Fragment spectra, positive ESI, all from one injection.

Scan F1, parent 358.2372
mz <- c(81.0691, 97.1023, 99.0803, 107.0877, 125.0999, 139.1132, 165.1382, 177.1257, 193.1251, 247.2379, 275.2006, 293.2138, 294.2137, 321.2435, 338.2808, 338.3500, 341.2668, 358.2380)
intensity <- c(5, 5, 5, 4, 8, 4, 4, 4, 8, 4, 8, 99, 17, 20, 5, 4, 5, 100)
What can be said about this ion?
C20H33NNaO3+; most likely C20H33NO3 as [M+Na]+. No structure assigned. This ion alone may not settle the call. (p = 0.88). Elutes at 9.0 min.
Assigned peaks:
  97.1023 C7H13+
  99.0803 C6H11O+
  139.1132 C9H15O+
  193.1251 C12H17O2+
  321.2435 C20H33O3+ (loss of NNa)
  358.2380 C20H33NNaO3+ (precursor)

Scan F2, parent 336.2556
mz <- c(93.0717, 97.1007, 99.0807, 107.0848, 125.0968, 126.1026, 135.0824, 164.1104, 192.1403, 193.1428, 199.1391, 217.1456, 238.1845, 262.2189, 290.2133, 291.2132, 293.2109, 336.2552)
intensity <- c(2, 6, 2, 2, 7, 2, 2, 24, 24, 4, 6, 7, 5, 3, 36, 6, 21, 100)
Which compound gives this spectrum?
C20H34NO3+; most likely C20H33NO3 as [M+H]+. No structure assigned. (p = 0.89). Elutes at 9.0 min.
Assigned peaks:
  93.0717 C7H9+
  97.1007 C7H13+
  99.0807 C6H11O+
  107.0848 C8H11+
  125.0968 C8H13O+
  135.0824 C9H11O+
  192.1403 C12H18NO+
  238.1845 C14H24NO2+ (loss of C6H10O)
  262.2189 C17H28NO+ (loss of C3H6O2)
  290.2133 C18H28NO2+ (loss of C2H6O)
  293.2109 C18H29O3+ (loss of C2H5N)
  336.2552 C20H34NO3+ (precursor)

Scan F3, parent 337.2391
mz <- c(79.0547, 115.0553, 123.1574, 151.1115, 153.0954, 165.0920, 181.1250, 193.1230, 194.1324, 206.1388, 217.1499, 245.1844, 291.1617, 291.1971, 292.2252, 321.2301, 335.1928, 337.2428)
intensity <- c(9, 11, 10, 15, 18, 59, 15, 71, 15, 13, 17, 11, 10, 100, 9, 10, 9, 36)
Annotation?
Ion formula probably C20H33O4+. (p = 0.86). Elutes at 9.3 min.
Assigned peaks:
  79.0547 C6H7+
  115.0553 C9H7+
  151.1115 C10H15O+
  165.0920 C10H13O2+
  181.1250 C11H17O2+
  193.1230 C12H17O2+
  291.1971 C18H27O3+ (loss of C2H6O)
  337.2428 C20H33O4+ (precursor)

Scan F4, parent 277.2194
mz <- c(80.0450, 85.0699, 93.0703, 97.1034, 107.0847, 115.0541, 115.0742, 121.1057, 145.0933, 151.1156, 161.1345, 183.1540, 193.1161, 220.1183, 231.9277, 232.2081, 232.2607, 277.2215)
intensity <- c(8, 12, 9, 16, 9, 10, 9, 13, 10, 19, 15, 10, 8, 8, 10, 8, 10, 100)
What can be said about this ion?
Ion formula C18H29O2+; adduct and structure open. A better scan would help confirm this. Elutes at 9.9 min.

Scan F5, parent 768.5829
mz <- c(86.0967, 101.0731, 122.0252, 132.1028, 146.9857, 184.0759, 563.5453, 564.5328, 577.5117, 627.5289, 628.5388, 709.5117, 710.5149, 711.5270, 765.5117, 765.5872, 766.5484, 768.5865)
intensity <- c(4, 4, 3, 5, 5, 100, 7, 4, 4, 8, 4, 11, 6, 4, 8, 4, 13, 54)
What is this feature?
C44H83NO7P+; most likely C44H82NO7P as [M+H]+. No structure assigned. Class: Glycerophospholipids. (p = 0.83). Elutes at 10.4 min.
Assigned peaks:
  86.0967 C5H12N+
  132.1028 C6H14NO2+
  146.9857 C4H4O4P+
  563.5453 C37H71O3+
  710.5149 C40H73NO7P+ (loss of C4H10)
  768.5865 C44H83NO7P+ (precursor)

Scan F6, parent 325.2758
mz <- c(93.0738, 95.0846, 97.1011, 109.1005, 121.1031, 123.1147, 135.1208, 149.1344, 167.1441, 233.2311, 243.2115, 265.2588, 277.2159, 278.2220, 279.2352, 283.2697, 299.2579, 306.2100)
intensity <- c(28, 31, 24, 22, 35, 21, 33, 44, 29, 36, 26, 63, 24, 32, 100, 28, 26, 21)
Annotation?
Ion formula probably C20H37O3+. A better scan would help confirm this. Elutes at 10.6 min.

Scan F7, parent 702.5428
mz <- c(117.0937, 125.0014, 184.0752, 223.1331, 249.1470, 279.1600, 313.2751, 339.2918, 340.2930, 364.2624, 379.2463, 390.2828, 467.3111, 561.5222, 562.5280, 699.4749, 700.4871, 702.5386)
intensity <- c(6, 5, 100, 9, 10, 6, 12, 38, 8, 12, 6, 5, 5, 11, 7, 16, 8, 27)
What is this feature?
Ion formula probably C39H77NO7P+. Class: Glycerophospholipids. (p = 0.75). Elutes at 12.6 min.
Assigned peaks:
  125.0014 C2H6O4P+
  223.1331 C13H19O3+
  279.1600 C16H23O4+
  313.2751 C19H37O3+
  339.2918 C21H39O3+
  390.2828 C20H41NO4P+
  467.3111 C23H48O7P+

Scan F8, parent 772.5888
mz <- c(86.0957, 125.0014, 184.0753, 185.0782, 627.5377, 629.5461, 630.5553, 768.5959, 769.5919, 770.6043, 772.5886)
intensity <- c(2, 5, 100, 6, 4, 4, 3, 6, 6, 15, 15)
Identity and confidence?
Ion formula probably C43H83NO8P+. A better scan would help confirm this. (p = 0.68). Elutes at 12.8 min.
Assigned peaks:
  125.0014 C2H6O4P+
  772.5886 C43H83NO8P+ (precursor)

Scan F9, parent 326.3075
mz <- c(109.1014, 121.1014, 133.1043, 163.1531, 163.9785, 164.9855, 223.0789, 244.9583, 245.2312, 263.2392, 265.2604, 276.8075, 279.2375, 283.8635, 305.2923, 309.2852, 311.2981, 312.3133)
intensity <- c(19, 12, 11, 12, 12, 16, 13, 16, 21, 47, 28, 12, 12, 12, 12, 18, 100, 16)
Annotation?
Ion formula probably C20H40NO2+. Some main peaks are unassigned, so the spectrum may be mixed. Elutes at 15.0 min.

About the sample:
Organism: Mus musculus
Mass spectrometer: maXis
Preparation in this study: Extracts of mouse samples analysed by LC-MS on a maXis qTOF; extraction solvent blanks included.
Run details: genotype: Cd8a knockout; model: MUP-uPA
Project: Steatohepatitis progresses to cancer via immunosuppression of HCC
Keywords: HCC, NAFLD, NASH
Accession: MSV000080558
